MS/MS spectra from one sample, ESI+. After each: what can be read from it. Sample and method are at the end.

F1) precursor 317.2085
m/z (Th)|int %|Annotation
56.0498|62|
57.0703|28|C4H9+
69.0701|100|C5H9+
71.0847|36|C5H11+
91.0539|26|C7H7+
121.0636|27|C8H9O+
125.0579|39|C5H10NaO2+
133.0994|33|
149.0951|43|C10H13O+
161.0944|29|C9H14NaO+
167.1057|31|C10H15O2+
175.1498|28|
180.8805|33|
180.9707|35|
189.1248|54|C11H18NaO+
203.1374|36|
219.1716|31|C13H24NaO+ (loss of C5H6O2)
225.1620|33|
ID: Tentative composition C18H30NaO3+. (p = 0.66).

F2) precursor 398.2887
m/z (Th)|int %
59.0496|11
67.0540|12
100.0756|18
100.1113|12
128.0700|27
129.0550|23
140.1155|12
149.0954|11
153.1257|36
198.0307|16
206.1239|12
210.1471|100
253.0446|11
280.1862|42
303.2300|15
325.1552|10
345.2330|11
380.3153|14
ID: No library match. No confident formula. Fragments with one fitting formula: 129.0550 C6H9O3+, 100.1113 C6H14N+, 67.0540 C5H7+, 59.0496 C3H7O+.

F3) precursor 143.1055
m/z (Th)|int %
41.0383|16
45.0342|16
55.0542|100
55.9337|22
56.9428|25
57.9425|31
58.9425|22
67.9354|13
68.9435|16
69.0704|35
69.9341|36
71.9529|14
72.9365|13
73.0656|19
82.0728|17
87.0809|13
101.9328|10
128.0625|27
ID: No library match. No confident formula. Fragments with one fitting formula: 87.0809 C5H11O+, 73.0656 C4H9O+, 69.0704 C5H9+, 55.0542 C4H7+, 45.0342 C2H5O+, 41.0383 C3H5+.

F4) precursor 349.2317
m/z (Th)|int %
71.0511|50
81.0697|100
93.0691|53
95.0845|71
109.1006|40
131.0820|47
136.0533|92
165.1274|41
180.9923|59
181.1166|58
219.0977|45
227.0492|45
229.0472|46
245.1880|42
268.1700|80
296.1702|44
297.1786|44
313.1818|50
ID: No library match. No confident formula. Fragments with one fitting formula: 109.1006 C8H13+, 81.0697 C6H9+.

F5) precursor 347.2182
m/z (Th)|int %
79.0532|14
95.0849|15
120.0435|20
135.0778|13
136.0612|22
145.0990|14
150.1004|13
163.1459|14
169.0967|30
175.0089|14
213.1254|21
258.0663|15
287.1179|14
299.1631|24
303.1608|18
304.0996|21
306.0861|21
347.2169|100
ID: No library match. No confident formula. Fragments with one fitting formula: 95.0849 C7H11+.

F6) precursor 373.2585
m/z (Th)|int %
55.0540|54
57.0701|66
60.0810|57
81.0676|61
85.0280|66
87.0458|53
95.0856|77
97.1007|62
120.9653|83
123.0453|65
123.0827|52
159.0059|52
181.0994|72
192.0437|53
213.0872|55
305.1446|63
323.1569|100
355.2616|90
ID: Tentative composition C20H37O6+. This spectrum alone may not be enough to confirm it. Some main peaks are unassigned, so the spectrum may be mixed.

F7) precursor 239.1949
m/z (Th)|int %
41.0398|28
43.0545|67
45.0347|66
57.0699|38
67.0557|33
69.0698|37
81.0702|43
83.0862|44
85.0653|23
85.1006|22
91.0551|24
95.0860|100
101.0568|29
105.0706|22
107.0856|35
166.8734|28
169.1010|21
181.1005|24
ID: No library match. No confident formula.

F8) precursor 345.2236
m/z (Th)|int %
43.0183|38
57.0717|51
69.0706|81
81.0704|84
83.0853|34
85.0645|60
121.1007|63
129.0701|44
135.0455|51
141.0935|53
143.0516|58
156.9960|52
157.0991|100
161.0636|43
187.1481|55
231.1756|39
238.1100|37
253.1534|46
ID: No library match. No confident formula. Fragments with one fitting formula: 129.0701 C10H9+, 121.1007 C9H13+, 83.0853 C6H11+, 81.0704 C6H9+, 69.0706 C5H9+, 43.0183 C2H3O+.

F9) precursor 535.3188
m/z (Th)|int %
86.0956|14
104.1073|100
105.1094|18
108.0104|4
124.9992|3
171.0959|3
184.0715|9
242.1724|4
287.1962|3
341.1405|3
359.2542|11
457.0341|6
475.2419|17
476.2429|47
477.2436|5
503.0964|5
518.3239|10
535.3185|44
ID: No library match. No confident formula. Neutral losses: C3H9N to 476.2429. Fragments with one fitting formula: 104.1073 C5H14NO+, 86.0956 C5H12N+. Often a marker: 104.1073 (choline); isomers are possible.

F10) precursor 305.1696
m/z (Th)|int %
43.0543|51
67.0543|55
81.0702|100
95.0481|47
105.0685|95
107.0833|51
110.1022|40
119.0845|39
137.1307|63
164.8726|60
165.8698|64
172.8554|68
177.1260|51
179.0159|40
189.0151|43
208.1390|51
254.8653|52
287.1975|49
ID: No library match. No confident formula. Fragments with one fitting formula: 81.0702 C6H9+, 67.0543 C5H7+, 43.0543 C3H7+.

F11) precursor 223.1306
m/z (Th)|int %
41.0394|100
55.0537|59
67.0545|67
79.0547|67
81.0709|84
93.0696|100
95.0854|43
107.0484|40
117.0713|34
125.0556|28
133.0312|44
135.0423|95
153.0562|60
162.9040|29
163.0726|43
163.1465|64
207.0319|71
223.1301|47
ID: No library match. No confident formula. Fragments with one fitting formula: 95.0854 C7H11+, 93.0696 C7H9+, 81.0709 C6H9+, 67.0545 C5H7+, 55.0537 C4H7+, 41.0394 C3H5+.

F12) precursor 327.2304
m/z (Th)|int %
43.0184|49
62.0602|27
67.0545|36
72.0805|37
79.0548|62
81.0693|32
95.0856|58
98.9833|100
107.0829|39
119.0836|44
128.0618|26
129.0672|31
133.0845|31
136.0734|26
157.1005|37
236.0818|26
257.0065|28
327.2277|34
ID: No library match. No confident formula. Fragments with one fitting formula: 157.1005 C12H13+, 95.0856 C7H11+, 81.0693 C6H9+, 79.0548 C6H7+, 72.0805 C4H10N+, 67.0545 C5H7+, 62.0602 C2H8NO+, 43.0184 C2H3O+.

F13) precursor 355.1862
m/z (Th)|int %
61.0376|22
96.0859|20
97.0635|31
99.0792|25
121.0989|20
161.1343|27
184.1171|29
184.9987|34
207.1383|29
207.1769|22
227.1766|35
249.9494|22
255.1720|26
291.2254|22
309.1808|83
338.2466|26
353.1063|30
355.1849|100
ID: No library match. No confident formula. Neutral losses: CH2O2 to 309.1808.

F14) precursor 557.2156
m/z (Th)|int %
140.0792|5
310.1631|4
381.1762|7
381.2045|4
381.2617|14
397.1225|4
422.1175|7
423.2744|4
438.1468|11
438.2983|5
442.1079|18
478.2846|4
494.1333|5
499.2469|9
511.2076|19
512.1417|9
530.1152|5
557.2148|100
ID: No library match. No confident formula. Neutral losses: CH2O2 to 511.2076.

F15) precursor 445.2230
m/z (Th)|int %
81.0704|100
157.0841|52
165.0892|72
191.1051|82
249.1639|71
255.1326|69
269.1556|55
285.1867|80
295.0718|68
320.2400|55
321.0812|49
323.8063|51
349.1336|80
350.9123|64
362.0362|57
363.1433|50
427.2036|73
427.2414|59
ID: Tentative composition C25H33O7+. Some main peaks are unassigned, so the spectrum may be mixed.

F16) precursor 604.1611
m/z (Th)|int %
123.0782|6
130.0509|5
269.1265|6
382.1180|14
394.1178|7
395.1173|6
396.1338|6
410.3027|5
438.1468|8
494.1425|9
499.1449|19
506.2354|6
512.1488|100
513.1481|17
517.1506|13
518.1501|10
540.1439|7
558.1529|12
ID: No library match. Candidate ion formulas, none certain: C23H30N3O16+ (score 0.13, explains 89%). Neutral losses: CH2O2 to 558.1529.

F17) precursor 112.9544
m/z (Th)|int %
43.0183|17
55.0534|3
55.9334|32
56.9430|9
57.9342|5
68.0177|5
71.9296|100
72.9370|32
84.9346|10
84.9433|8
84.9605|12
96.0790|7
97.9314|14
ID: Reads as inorganic or metal-containing ion. (p = 0.80).

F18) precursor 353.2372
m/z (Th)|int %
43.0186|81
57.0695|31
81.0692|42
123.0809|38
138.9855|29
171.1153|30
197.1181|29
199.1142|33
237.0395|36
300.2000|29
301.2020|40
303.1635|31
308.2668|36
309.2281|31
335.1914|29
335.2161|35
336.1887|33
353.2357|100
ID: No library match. No confident formula. Fragments with one fitting formula: 123.0809 C8H11O+, 57.0695 C4H9+, 43.0186 C2H3O+.

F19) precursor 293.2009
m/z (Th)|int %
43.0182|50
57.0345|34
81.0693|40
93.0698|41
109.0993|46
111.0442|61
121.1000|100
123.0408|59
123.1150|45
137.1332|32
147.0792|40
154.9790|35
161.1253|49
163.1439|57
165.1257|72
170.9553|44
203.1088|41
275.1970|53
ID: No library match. No confident formula. Fragments with one fitting formula: 137.1332 C10H17+, 93.0698 C7H9+, 81.0693 C6H9+, 57.0345 C3H5O+, 43.0182 C2H3O+.

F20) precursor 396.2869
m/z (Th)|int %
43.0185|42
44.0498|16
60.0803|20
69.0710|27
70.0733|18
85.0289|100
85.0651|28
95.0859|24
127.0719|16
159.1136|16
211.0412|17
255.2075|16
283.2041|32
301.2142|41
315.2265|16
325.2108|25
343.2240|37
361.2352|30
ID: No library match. Candidate ion formulas, none certain: C21H38N3O4+ (score 0.13, explains 92%). Fragments with one fitting formula: 95.0859 C7H11+, 85.0289 C4H5O2+, 69.0710 C5H9+, 60.0803 C3H10N+, 44.0498 C2H6N+, 43.0185 C2H3O+. Often a marker: 85.0289 (the acylcarnitine marker); isomers are possible.

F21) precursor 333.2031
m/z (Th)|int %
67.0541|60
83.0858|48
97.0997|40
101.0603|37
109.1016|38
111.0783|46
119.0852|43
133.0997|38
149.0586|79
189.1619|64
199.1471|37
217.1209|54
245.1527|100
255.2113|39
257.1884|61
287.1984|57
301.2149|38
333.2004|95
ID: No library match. Candidate ion formulas, none certain: C18H30NaO4+ (score 0.23, explains 87%). Neutral losses: CH2O2 to 287.1984. Fragments with one fitting formula: 119.0852 C9H11+, 109.1016 C8H13+, 101.0603 C5H9O2+, 83.0858 C6H11+, 67.0541 C5H7+.

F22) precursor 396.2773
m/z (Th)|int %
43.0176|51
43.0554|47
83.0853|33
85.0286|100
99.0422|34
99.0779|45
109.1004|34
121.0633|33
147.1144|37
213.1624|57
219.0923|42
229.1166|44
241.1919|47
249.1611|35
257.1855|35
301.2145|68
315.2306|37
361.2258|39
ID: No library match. No confident formula. Fragments with one fitting formula: 85.0286 C4H5O2+, 83.0853 C6H11+, 43.0554 C3H7+, 43.0176 C2H3O+.

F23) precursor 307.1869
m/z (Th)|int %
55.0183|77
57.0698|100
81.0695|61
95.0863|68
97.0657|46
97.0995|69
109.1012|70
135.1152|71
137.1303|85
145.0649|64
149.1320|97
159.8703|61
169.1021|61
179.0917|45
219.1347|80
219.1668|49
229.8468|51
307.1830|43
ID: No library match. No confident formula. Fragments with one fitting formula: 149.1320 C11H17+, 109.1012 C8H13+, 97.0657 C6H9O+, 95.0863 C7H11+, 81.0695 C6H9+, 57.0698 C4H9+, 55.0183 C3H3O+.

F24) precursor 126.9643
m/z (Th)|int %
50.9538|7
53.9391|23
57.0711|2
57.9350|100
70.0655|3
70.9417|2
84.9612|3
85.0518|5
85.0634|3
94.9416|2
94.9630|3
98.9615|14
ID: Reads as inorganic or metal-containing ion. (p = 0.80).

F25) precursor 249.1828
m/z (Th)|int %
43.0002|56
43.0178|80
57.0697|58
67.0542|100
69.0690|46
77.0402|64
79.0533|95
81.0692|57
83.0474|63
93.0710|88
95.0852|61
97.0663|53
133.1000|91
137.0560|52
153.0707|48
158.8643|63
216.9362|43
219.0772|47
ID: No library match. No confident formula. Fragments with one fitting formula: 95.0852 C7H11+, 69.0690 C5H9+, 67.0542 C5H7+, 57.0697 C4H9+, 43.0178 C2H3O+.

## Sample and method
Source: Homo sapiens
Mass spectrometer: 6545 Q-TOF LC/MS
Study: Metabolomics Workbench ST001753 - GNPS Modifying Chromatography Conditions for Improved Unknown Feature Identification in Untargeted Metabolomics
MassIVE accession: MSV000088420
